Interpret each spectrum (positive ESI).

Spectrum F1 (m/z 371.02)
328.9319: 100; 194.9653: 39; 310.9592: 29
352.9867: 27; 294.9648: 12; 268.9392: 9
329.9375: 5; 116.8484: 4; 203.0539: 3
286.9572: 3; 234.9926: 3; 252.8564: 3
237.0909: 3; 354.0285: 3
Likely inorganic or metal-containing ion. tR 63.0 min.

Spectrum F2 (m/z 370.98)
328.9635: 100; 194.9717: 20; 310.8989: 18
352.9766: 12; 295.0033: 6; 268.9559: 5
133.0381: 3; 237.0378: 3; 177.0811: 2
Likely inorganic or metal-containing ion. tR 63.1 min.

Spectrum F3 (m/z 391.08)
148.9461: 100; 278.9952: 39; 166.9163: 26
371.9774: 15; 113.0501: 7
Likely inorganic or metal-containing ion. tR 63.2 min.

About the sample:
Study organism: Uncultured marine microbial community
Mass spectrometer: LTQ
Sample: extract: intact polar lipids; method: positive ionization, LTQ; material: marine particulate organic matter; setting: water column depth 140 m
Dataset: Intact Polar Lipids from Marine Particulate Org Surface
